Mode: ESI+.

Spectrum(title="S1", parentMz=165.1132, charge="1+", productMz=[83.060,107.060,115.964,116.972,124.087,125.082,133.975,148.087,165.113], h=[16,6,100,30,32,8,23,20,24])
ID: Tentative composition C8H13N4+. This scan alone may not settle the call. Much of the strong signal is not assigned to this ion. Retention 11.1 min.

Spectrum(title="S2", parentMz=171.1488, charge="1+", productMz=[55.055,72.045,83.085,89.071,116.972,153.044,164.951,171.149], h=[4,51,15,86,19,4,4,100], assignment=["C4H7+","C3H6NO+ (C6H13N lost)","C6H11+ (C3H8N2O lost)","C3H9N2O+ (C6H10 lost)","","","","C9H19N2O+ (precursor)"])
ID: Ion C9H19N2O+, likely [M+H]+ of C9H18N2O; structure open. (p = 0.89). Retention 11.0 min.
Structure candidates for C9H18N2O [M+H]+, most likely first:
3-Cyclohexyl-1,1-dimethylurea, CN(C)C(=O)NC1CCCCC1: 19%
other: 81%

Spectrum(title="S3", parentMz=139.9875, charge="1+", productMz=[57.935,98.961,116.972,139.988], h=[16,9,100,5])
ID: Reads as inorganic or metal-containing ion. (p = 0.80). Retention 10.9 min.

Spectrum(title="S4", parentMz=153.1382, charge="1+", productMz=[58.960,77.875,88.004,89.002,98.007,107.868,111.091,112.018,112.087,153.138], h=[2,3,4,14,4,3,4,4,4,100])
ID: Tentative composition C9H17N2+. This scan alone may not settle the call. Retention 10.8 min.

Spectrum(title="S5", parentMz=537.5342, charge="1+", productMz=[52.923,281.295,282.278,282.304,299.305,426.737], h=[4,30,100,8,23,6], assignment=["","C18H37N2+","C18H36NO+","","C18H39N2O+",""])
ID: [M+H]+ of C34H68N2O2; probably N-[2-(hexadecanoylamino)ethyl]hexadecanamide, CCCCCCCCCCCCCCCC(=O)NCCNC(=O)CCCCCCCCCCCCCCC or a near isomer. Likely class: Fatty Acyls. (p = 0.72). Retention 11.1 min.
Structure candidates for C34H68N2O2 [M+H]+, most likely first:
N-[2-(hexadecanoylamino)ethyl]hexadecanamide, CCCCCCCCCCCCCCCC(=O)NCCNC(=O)CCCCCCCCCCCCCCC: 72%
2-hexyl-N-[2-(2-hexyldecanoylamino)ethyl]decanamide, CCCCCCCCC(CCCCCC)C(=O)NCCNC(=O)C(CCCCCC)CCCCCCCC: 4%
other: 24%

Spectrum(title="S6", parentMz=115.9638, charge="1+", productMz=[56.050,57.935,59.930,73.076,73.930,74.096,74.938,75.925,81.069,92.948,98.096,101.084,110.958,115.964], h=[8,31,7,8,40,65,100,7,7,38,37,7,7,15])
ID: Reads as inorganic or metal-containing ion. (p = 0.80). Retention 10.8 min.

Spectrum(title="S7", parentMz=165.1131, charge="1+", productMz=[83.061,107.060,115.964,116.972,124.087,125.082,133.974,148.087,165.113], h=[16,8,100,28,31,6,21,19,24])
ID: Tentative composition C8H13N4+. This scan alone may not settle the call. Much of the strong signal is not assigned to this ion. Retention 10.6 min.

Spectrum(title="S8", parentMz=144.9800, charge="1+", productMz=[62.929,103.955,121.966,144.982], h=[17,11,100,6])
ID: Reads as inorganic or metal-containing ion. This scan alone may not settle the call. (p = 0.78). Retention 10.9 min.

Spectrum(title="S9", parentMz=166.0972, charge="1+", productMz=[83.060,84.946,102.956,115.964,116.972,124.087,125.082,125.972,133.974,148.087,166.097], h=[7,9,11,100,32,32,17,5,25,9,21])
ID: The ion is C8H12N3O+. This scan alone may not settle the call. Much of the strong signal is not assigned to this ion. Retention 10.8 min.

Spectrum(title="S10", parentMz=171.1488, charge="1+", productMz=[72.045,83.086,89.071,116.972,171.149], h=[59,8,100,31,98], assignment=["C3H6NO+ (C6H13N lost)","C6H11+ (C3H8N2O lost)","C3H9N2O+ (C6H10 lost)","","C9H19N2O+ (precursor)"])
ID: Tentatively 3-Cyclohexyl-1,1-dimethylurea, CN(C)C(=O)NC1CCCCC1 (C9H18N2O, [M+H]+). (p = 0.57). Retention 10.5 min.
Structure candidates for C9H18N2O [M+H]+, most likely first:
3-Cyclohexyl-1,1-dimethylurea, CN(C)C(=O)NC1CCCCC1: 57%
other: 43%

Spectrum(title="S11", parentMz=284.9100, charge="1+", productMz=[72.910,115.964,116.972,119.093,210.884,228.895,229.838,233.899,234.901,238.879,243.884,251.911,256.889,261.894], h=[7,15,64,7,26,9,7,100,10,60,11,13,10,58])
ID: Reads as inorganic or metal-containing ion. (p = 0.80). Retention 10.9 min.

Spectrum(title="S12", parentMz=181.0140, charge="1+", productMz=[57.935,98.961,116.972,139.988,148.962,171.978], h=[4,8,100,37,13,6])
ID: Reads as inorganic or metal-containing ion. (p = 0.80). Retention 10.5 min.

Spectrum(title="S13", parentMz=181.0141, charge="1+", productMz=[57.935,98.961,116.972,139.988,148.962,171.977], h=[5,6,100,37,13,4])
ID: Reads as inorganic or metal-containing ion. (p = 0.80). Retention 11.0 min.

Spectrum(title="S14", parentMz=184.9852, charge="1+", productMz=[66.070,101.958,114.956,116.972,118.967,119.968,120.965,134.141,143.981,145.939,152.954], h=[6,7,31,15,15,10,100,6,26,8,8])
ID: Reads as inorganic or metal-containing ion. (p = 0.80). Retention 10.7 min.

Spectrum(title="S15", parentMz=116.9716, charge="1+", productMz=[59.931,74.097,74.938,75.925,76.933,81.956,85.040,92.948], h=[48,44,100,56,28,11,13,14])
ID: Reads as inorganic or metal-containing ion. (p = 0.80). Retention 10.8 min.

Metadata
Organism: Mus musculus
MS platform: Q Exactive
Preparation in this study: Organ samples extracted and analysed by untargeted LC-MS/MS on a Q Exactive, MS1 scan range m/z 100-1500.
This injection: sex: female
Title: ABX 3D Mouse Plates 22-28
Tags: 3DMouse
